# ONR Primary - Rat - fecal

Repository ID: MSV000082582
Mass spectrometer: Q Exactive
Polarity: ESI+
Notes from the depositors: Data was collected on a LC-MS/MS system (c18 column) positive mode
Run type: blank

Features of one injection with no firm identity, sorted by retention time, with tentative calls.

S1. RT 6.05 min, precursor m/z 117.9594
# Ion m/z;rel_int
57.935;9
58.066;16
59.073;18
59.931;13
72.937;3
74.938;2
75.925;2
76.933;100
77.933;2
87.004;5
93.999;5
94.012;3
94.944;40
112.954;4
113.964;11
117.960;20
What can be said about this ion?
Reads as inorganic or metal-containing ion. Confidence 0.80.

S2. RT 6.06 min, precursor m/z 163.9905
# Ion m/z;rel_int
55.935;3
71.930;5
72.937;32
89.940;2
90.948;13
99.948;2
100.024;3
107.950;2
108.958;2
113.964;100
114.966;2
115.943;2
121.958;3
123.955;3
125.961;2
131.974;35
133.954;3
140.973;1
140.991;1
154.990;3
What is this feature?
Reads as inorganic or metal-containing ion. Confidence 0.80.

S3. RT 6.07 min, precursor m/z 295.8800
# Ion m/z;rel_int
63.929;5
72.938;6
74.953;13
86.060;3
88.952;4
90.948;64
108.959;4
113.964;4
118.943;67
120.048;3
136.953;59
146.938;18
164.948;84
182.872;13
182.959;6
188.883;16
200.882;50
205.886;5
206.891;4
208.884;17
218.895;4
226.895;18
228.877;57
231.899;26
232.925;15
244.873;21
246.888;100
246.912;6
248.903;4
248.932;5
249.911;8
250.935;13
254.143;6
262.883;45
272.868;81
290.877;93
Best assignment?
Reads as inorganic or metal-containing ion. Confidence 0.80.

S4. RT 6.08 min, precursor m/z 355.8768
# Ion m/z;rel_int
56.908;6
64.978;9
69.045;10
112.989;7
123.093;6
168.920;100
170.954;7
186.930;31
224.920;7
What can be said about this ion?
Reads as inorganic or metal-containing ion. Confidence 0.80.

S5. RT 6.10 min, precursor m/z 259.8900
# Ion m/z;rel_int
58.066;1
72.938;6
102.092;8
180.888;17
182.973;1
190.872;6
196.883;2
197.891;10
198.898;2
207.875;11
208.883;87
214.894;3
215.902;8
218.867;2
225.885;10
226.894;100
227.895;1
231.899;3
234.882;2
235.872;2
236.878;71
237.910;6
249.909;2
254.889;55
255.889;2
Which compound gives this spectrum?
Reads as inorganic or metal-containing ion. Confidence 0.80.

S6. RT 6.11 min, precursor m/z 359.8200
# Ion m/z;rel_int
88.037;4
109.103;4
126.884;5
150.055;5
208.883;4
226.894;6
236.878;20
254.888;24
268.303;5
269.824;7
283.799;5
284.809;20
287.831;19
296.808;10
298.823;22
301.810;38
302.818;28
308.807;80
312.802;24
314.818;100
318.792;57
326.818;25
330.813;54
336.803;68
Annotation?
Reads as inorganic or metal-containing ion. Confidence 0.80.

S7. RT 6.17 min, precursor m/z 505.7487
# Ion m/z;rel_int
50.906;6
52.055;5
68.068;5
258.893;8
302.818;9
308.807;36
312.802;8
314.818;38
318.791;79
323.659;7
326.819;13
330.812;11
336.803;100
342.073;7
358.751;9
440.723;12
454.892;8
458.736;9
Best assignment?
Reads as inorganic or metal-containing ion. Confidence 0.80.

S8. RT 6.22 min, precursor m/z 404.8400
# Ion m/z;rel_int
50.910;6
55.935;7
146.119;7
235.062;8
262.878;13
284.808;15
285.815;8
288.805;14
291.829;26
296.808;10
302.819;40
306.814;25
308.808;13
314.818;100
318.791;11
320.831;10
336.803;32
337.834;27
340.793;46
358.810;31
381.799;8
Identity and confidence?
Reads as inorganic or metal-containing ion. Confidence 0.65.

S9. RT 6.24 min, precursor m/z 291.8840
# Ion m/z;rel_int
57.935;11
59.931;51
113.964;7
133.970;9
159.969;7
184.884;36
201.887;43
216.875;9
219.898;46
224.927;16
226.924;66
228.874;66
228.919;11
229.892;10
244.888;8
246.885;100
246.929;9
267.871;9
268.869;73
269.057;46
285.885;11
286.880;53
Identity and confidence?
Reads as inorganic or metal-containing ion. Confidence 0.80.

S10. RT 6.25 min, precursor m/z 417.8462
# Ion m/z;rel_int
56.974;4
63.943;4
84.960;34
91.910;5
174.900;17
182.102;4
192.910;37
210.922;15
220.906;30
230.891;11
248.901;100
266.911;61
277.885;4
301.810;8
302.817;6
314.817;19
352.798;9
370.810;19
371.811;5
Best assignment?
Reads as inorganic or metal-containing ion. Confidence 0.80.

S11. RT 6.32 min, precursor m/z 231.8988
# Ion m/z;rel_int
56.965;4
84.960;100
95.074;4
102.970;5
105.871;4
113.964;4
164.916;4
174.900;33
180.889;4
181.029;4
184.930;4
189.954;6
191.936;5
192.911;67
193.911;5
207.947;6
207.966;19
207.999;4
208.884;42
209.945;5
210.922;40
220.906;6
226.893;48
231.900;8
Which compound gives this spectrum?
Reads as inorganic or metal-containing ion. Confidence 0.80.

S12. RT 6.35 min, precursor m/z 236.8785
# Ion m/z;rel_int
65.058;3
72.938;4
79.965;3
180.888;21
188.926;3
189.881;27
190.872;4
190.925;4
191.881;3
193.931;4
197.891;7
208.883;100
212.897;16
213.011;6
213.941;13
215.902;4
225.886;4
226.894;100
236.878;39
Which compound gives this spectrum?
Reads as inorganic or metal-containing ion. Confidence 0.80.

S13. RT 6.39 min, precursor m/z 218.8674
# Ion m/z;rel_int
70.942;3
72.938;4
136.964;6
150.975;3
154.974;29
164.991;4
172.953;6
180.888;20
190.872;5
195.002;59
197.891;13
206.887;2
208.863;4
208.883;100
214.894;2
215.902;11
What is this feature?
Reads as inorganic or metal-containing ion. Confidence 0.80.

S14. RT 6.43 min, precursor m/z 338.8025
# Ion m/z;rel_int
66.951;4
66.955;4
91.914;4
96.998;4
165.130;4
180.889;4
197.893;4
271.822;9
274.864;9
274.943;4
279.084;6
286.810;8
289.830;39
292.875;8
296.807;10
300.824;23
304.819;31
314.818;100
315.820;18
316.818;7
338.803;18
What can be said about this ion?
Reads as inorganic or metal-containing ion. Confidence 0.80.

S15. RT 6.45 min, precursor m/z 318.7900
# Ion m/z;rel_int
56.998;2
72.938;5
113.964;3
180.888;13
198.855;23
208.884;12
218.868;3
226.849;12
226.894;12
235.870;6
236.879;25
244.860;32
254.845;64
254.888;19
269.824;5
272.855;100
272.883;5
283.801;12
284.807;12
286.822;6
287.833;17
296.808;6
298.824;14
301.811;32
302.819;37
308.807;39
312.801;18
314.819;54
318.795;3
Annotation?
Reads as inorganic or metal-containing ion. Confidence 0.80.

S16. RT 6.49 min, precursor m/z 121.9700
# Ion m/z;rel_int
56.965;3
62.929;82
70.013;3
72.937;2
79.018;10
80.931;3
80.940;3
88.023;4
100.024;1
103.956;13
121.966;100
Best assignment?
Reads as inorganic or metal-containing ion. Confidence 0.80.
